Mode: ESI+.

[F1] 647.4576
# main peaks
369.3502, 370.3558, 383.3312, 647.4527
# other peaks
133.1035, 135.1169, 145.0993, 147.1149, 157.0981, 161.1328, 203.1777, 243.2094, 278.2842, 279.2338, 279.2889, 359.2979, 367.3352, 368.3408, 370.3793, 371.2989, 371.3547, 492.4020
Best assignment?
By mass alone: 161.1328 C12H17+, 135.1169 C10H15+. Elutes at 9.1 min.

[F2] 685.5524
# main peaks
367.3354 [C27H43+], 369.3506, 370.3545, 647.4593, 647.5720, 685.5509 [C45H74NaO3+ (precursor)]
# other peaks
147.1164, 161.1320, 243.2140, 257.2268, 278.2819, 279.2301, 317.2095, 368.3393, 371.3582, 383.3293, 385.3506, 468.4057, 492.4025, 647.6462, 664.6045, 682.6027
Annotation?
[M+Na]+ of C45H74O3; a weak lead is CCCc1oc(CCCCCCCCC(=O)OC2CCC3(C)C(=CCC4C3CCC3(C)C(C(C)CCCC(C)C)CCC43)C2)c(C)c1C or something close to it. Likely class: Steroids and steroid derivatives. Another ion of the same compound would help confirm this. Elutes at 9.1 min.

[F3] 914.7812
# main peaks
597.4854 [C39H65O4+], 879.7364 [C57H99O6+ (H2O + NH3 lost)], 914.7744 [C57H104NO7+ (precursor)]
# other peaks
261.2206, 599.5005 [C39H67O4+], 601.5159 [C39H69O4+], 613.4803 [C39H65O5+], 861.7277, 893.7178, 910.7200
Annotation?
Tentative composition C57H104NO7+. Elutes at 9.1 min.

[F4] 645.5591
# main peaks
367.3359 [C27H43+], 369.3517 [C27H45+], 645.5599 [C45H73O2+ (precursor)]
# other peaks
135.1160, 145.1002, 147.1156 [C11H15+], 159.1161 [C12H15+], 161.1317 [C12H17+], 175.1478, 243.2115, 247.2419, 259.2430, 277.2157 [C18H29O2+]
Which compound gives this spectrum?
Tentatively the lipid CE 18:4 (C45H72O2, [M+H]+). Elutes at 9.1 min.

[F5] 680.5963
# main peaks
369.3516 [C27H45+], 645.5594 [C45H73O2+ (H2O + NH3 lost)], 680.5969 [C45H78NO3+ (precursor)]
# other peaks
367.3355 [C27H43+], 646.6474, 664.5892, 677.5479
Which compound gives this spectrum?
C45H78NO3+; most likely C45H74O3 as [M+NH4]+. No structure assigned. Elutes at 9.1 min.

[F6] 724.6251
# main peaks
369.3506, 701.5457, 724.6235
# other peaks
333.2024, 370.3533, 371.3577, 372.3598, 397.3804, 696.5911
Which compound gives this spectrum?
C47H82NO4+; most likely C47H78O4 as [M+NH4]+. No structure assigned. Elutes at 9.1 min.

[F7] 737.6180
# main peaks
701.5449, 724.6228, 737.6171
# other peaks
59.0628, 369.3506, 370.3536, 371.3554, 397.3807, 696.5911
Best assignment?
The ion is C47H81N2O4+. Another ion of the same compound would help confirm this. Elutes at 9.1 min.

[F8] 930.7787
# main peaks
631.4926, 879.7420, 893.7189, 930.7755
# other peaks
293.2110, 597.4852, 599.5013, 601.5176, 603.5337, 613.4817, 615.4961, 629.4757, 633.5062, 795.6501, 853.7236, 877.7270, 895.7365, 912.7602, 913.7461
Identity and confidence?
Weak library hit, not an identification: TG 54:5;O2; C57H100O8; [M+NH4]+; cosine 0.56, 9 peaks. Elutes at 9.1 min.

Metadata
Source: Homo sapiens
Sample metadata: material: plasma
Study: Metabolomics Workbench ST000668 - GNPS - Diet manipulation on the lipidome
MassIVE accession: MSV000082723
